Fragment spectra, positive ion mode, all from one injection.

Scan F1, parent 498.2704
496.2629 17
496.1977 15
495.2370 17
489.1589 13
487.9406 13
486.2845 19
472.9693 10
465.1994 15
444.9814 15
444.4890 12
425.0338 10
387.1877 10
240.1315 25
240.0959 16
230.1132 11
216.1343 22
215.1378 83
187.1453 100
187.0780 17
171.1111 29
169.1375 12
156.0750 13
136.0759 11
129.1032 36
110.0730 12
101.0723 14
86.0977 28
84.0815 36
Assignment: Low-mass fragments fit 129.1032 C6H13N2O+, 84.0815 C5H10N+. Commonly read as 84.0815 (lysine or pipecolate immonium), though other structures fit. Retention time: 206 s.

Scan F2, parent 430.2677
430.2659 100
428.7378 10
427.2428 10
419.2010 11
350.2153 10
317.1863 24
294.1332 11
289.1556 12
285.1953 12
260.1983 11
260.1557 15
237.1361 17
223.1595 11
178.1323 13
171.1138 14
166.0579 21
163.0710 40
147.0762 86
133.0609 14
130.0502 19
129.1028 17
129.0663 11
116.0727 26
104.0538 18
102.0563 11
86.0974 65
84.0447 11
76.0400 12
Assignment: Low-mass fragments fit 171.1138 C8H15N2O2+, 130.0502 C5H8NO3+, 129.1028 C6H13N2O+, 129.0663 C5H9N2O2+, 86.0974 C5H12N+, 84.0447 C4H6NO+, 76.0400 C2H6NO2+. Commonly read as 86.0974 (leucine or isoleucine immonium), though other structures fit. Retention time: 209 s.

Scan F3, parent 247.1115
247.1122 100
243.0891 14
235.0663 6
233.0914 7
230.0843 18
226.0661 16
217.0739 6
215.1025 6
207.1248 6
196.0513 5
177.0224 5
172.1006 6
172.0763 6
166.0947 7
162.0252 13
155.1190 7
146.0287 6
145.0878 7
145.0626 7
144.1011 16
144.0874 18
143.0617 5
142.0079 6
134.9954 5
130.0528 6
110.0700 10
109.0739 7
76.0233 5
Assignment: Composition C10H19N2O3S+; not identified further. This scan alone may not settle the call. Retention time: 217 s.

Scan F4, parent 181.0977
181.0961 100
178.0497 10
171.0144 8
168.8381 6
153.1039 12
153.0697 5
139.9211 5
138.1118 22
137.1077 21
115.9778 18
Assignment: Losses from the precursor: CO to 153.1039, CO2 to 137.1077. Low-mass fragments fit 137.1077 C8H13N2+. Retention time: 219 s.

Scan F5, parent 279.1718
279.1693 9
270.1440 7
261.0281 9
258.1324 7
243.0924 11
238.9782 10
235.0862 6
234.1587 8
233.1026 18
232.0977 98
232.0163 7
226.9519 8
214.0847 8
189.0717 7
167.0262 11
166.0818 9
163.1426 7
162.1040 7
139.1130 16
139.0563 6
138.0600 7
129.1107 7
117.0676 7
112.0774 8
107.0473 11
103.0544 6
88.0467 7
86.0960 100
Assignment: Composition C15H23N2O3+; not identified further. This scan alone may not settle the call. Retention time: 220 s.

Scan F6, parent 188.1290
188.1276 7 precursor
183.0184 1
171.1252 13
170.1177 100 C9H16NO2+ (H2O lost)
170.0725 2
165.0044 2
164.1143 1
153.0915 3
142.1245 1
142.0353 2
141.9986 2
141.9579 2
141.1064 4
135.0792 1
130.0656 2
128.1073 2
126.0986 3
125.0960 14 C8H13O+ (CH5NO2 lost)
124.1149 2
107.0803 2
100.0762 2
97.0988 5
93.0719 2
88.9297 1
Assignment: Ion C9H18NO3+, likely [M+H]+ of C9H17NO3; structure open. This scan alone may not settle the call. Confidence 0.80. Retention time: 221 s.

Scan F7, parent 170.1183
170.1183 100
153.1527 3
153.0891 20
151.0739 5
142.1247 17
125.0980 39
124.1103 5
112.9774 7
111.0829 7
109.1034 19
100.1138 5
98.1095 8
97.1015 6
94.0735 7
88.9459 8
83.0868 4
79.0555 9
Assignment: Composition C9H16NO2+; not identified further. Retention time: 221 s.

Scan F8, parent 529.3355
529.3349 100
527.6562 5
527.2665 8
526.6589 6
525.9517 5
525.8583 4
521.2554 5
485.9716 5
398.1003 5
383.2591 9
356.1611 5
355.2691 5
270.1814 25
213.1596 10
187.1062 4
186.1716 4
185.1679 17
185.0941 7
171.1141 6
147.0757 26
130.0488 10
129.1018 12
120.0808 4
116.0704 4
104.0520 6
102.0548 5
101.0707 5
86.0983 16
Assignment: Low-mass fragments fit 171.1141 C8H15N2O2+, 120.0808 C8H10N+, 102.0548 C4H8NO2+. Commonly read as 120.0808 (phenylalanine immonium), though other structures fit. Retention time: 230 s.

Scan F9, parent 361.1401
361.1399 100 precursor
343.1306 7 C18H19N2O5+ (H2O lost)
333.1438 10
302.1200 8
301.1218 18
284.1124 4
283.1093 6 C16H15N2O3+ (C2H6O3 lost)
274.1287 4
273.1241 33 C15H17N2O3+ (C3H4O3 lost)
271.1100 4 C15H15N2O3+ (C3H6O3 lost)
255.1149 11 C15H15N2O2+ (C3H6O4 lost)
241.0976 4 C14H13N2O2+ (C4H8O4 lost)
240.0934 4
229.1316 3
227.1167 6 C11H17NO4+•
214.1129 3
213.1028 11 C13H13N2O+ (C5H8O5 lost)
212.0947 3 C13H12N2O+•
209.1013 4
201.1249 3
200.0971 4
199.1182 3
199.0867 6 C12H11N2O+ (C6H10O5 lost)
197.1097 4
185.1109 6
184.1013 4 C12H12N2+•
110.0738 4
86.0972 8 C5H12N+
Assignment: Ion C18H21N2O6+, likely [M+H]+ of C18H20N2O6; structure open. Confidence 0.90. Retention time: 240 s.
Possible structures for C18H20N2O6 [M+H]+ (probability): CC1=C(CCC(=O)O)C(=Cc2[nH]c(C=O)c(C)c2CCC(=O)O)NC1=O (in silico), p=0.09 | Cc1c(-c2[nH]c(C=O)c(CCC(=O)O)c2C)[nH]c(C=O)c1CCC(=O)O (in silico), p=0.03 | Cc1c(C=O)[nH]c(-c2[nH]c(C=O)c(C)c2CCC(=O)O)c1CCC(=O)O (in silico), p=0.03 | something else, p=0.85

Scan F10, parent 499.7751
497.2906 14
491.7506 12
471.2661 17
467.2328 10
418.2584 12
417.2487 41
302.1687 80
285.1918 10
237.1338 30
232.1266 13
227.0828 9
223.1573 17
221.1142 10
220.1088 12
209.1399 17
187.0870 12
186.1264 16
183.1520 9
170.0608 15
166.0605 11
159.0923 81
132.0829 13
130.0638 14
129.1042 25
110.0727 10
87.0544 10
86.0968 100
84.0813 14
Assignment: Low-mass fragments fit 159.0923 C10H11N2+, 86.0968 C5H12N+, 84.0813 C5H10N+. Commonly read as 159.0923 (tryptophan immonium), 86.0968 (leucine or isoleucine immonium), though other structures fit. Retention time: 267 s.

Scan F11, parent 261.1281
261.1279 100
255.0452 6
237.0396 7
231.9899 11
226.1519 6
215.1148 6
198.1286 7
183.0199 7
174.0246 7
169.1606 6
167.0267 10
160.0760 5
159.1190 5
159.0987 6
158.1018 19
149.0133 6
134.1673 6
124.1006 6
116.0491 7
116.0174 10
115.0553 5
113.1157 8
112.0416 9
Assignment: Tentative composition C11H21N2O3S+. This scan alone may not settle the call. Retention time: 268 s.

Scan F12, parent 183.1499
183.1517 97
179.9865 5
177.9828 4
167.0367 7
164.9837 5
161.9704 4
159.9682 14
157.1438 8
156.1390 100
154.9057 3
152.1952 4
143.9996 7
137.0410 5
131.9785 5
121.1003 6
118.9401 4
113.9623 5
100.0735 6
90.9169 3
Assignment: Losses from the precursor: HCN to 156.1390. Low-mass fragments fit 156.1390 C9H18NO+. Retention time: 269 s.

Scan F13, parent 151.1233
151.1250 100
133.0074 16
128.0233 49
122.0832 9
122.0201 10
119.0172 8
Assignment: Tentative composition C9H15N2+. Retention time: 284 s.

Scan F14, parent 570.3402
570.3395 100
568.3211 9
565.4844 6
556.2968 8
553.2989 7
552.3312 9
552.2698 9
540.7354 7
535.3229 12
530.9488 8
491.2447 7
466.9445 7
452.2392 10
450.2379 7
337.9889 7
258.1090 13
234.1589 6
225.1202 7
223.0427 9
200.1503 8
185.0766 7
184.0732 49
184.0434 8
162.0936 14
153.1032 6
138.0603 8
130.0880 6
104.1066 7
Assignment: Losses from the precursor: H2O to 552.3312. Low-mass fragments fit 153.1032 C8H13N2O+. Retention time: 304 s.

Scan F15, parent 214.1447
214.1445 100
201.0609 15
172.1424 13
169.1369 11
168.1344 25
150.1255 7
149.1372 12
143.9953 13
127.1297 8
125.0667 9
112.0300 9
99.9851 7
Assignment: Tentative composition C11H20NO3+. This scan alone may not settle the call. Retention time: 312 s.

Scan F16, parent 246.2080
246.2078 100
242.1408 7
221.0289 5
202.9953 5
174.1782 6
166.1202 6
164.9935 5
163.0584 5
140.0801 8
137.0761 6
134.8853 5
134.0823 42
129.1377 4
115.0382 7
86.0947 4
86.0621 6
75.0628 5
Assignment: Tentative composition C13H28NO3+. This scan alone may not settle the call. Retention time: 320 s.

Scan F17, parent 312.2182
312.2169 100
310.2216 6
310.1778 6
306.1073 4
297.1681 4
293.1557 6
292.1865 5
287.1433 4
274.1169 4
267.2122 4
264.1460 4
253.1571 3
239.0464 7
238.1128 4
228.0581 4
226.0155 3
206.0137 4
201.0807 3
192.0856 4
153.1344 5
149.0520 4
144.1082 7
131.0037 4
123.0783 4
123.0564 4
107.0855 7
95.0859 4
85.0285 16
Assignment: Low-mass fragments fit 107.0855 C8H11+, 95.0859 C7H11+, 85.0285 C4H5O2+. Retention time: 322 s.

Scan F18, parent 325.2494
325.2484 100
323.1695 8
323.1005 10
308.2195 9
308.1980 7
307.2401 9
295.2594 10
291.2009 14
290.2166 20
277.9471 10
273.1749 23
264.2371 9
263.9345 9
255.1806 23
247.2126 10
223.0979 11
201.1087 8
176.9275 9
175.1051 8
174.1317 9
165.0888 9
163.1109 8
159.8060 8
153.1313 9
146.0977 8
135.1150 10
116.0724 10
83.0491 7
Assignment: Losses from the precursor: H2O to 307.2401. Retention time: 331 s.

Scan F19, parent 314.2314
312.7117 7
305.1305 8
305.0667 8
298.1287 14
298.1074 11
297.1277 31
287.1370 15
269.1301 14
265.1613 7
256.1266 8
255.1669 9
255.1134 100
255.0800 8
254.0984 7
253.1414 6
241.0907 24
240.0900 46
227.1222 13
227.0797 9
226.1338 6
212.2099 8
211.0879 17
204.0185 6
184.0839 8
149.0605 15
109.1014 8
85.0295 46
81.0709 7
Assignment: Low-mass fragments fit 109.1014 C8H13+, 85.0295 C4H5O2+, 81.0709 C6H9+. Retention time: 339 s.

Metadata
Source: Mus musculus
Mass spectrometer: Bruker impact HD (Q-TOF)
Run details: time: embryonic day 17.5; material: placenta
Study: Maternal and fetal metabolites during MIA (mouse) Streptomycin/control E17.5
